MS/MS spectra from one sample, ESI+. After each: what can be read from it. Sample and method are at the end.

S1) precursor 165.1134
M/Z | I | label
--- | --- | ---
115.9642 | 1000 | 
124.0870 | 889 | C6H10N3+
165.1136 | 489 | precursor
148.0866 | 445 | C8H10N3+
133.9747 | 417 | 
116.9719 | 337 | 
83.0608 | 328 | C4H7N2+
107.0603 | 218 | C6H7N2+
102.9562 | 61 | 
125.0709 | 48 | 
156.9901 | 44 | 
59.0612 | 43 | C2H7N2+
84.0450 | 42 | 
125.0822 | 41 | C5H9N4+
57.9355 | 36 | 
84.9465 | 35 | 
Result: Ion formula probably C8H13N4+. Observed at 9.1 min.

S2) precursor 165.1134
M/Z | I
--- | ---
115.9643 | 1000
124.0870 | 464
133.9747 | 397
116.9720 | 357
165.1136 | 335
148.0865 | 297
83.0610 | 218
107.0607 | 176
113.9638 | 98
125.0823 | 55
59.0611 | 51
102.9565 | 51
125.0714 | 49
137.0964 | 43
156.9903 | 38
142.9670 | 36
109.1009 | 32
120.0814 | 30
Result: Ion formula probably C8H13N4+. Some main peaks are unassigned, so the spectrum may be mixed. Observed at 8.5 min.

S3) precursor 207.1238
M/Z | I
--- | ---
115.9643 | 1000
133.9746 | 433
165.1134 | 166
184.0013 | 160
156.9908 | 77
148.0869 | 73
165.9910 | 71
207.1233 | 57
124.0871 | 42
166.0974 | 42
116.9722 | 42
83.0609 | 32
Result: The ion is C10H15N4O+. A better scan would help confirm this. Some main peaks are unassigned, so the spectrum may be mixed. Observed at 8.5 min.

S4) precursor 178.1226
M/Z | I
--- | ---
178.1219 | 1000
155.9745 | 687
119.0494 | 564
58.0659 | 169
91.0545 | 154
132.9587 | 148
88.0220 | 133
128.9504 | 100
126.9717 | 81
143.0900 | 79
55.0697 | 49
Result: The ion is C11H16NO+. Observed at 8.9 min.

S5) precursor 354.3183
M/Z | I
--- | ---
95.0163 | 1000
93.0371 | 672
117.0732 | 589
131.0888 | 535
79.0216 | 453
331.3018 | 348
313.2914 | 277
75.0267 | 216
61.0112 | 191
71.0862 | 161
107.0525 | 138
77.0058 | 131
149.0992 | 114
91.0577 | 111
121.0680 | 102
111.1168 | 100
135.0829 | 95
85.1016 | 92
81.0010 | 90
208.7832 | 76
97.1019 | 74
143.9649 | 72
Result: Low-mass fragments fit 111.1168 C8H15+, 97.1019 C7H13+, 85.1016 C6H13+, 71.0862 C5H11+. Observed at 8.9 min.

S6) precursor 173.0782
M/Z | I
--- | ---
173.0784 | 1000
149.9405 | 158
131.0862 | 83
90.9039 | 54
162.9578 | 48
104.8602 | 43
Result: Reads as inorganic or metal-containing ion. A better scan would help confirm this. Observed at 8.7 min.

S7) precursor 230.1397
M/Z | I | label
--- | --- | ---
230.1399 | 1000 | precursor
148.0865 | 298 | C8H10N3+
119.9336 | 62 | 
89.9695 | 59 | 
57.0865 | 51 | 
Result: C12H16N5+; most likely C12H15N5 as [M+H]+. No structure assigned. A better scan would help confirm this. Observed at 9.2 min.

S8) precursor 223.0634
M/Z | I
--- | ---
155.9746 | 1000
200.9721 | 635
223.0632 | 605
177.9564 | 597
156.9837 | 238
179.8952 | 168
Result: Reads as inorganic or metal-containing ion. Observed at 8.8 min.

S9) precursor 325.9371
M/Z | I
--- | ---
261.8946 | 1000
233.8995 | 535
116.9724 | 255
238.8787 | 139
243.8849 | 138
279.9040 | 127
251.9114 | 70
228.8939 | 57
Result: Reads as inorganic or metal-containing ion. Observed at 9.6 min.

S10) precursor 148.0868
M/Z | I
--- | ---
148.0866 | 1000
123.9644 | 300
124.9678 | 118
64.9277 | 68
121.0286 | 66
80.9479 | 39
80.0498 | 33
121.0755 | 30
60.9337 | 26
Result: C8H10N3+; most likely C8H9N3 as [M+H]+. No structure assigned. Observed at 9.2 min.

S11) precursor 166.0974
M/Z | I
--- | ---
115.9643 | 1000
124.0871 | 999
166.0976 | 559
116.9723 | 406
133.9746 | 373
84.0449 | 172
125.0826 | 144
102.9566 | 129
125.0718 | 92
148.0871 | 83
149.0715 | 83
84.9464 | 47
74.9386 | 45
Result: The ion is C8H12N3O+. A better scan would help confirm this. Observed at 9.4 min.

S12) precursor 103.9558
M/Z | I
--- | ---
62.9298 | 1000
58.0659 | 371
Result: Reads as inorganic or metal-containing ion. A better scan would help confirm this. Observed at 8.6 min.

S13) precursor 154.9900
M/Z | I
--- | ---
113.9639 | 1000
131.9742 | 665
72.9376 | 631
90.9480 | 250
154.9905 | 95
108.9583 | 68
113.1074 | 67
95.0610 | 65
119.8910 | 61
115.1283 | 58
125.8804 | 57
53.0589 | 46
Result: Reads as inorganic or metal-containing ion. Observed at 9.0 min.

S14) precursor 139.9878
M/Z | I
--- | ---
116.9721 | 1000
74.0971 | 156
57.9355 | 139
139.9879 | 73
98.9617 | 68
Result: Reads as inorganic or metal-containing ion. Observed at 8.6 min.

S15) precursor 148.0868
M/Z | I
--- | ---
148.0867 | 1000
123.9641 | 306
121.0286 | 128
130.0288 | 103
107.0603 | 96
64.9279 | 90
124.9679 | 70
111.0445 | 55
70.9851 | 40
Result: Ion formula probably C8H10N3+. May be an in-source fragment. Observed at 8.7 min.

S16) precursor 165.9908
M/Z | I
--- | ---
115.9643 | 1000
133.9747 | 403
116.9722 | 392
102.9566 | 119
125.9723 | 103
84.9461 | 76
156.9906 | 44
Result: Reads as inorganic or metal-containing ion. Observed at 9.7 min.

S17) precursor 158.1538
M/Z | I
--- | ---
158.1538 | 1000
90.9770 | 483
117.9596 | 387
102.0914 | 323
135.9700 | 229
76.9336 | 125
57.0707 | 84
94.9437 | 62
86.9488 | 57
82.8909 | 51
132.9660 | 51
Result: C9H20NO+; most likely C9H19NO as [M+H]+. No structure assigned. Observed at 9.0 min.

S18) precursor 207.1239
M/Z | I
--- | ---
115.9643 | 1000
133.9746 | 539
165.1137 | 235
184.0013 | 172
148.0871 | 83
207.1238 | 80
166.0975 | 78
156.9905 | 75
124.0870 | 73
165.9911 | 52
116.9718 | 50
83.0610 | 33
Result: The ion is C10H15N4O+. A better scan would help confirm this. Some main peaks are unassigned, so the spectrum may be mixed. Observed at 9.1 min.

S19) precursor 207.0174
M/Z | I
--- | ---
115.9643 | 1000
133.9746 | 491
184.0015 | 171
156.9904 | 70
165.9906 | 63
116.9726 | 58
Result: Reads as inorganic or metal-containing ion. A better scan would help confirm this. Observed at 9.6 min.

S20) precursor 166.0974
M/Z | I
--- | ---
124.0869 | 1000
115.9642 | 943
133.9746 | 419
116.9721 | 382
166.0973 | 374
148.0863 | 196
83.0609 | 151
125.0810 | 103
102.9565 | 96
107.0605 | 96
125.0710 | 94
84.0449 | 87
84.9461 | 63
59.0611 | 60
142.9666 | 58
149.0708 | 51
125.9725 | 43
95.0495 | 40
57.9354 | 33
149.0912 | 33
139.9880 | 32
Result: The ion is C8H12N3O+. A better scan would help confirm this. Observed at 8.9 min.

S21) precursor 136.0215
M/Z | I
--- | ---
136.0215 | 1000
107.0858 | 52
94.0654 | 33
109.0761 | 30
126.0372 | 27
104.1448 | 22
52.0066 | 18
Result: Ion formula probably C7H6NS+. A better scan would help confirm this. Observed at 9.4 min.

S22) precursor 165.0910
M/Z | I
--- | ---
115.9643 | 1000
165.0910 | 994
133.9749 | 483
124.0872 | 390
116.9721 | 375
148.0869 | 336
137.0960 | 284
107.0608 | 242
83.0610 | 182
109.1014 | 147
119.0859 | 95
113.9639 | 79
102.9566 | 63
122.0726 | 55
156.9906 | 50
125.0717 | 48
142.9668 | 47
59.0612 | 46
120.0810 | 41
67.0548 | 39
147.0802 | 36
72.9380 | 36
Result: Ion formula probably C10H13O2+. Observed at 8.4 min.

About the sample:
Source: Rattus norvegicus
Mass spectrometer: Q Exactive
Sample metadata: extract: methanol-water methanol-water (1:1); treatment: prebiotic diet (GOS and polydextrose); method: C18 reverse phase, positive mode, Q Exactive; time: time point 2; latitude and longitude as deposited: 42.06 N, 87.67 W; strain: Sprague Dawley; material: feces
Study: ONR Primary - Stool and Plasma
Repository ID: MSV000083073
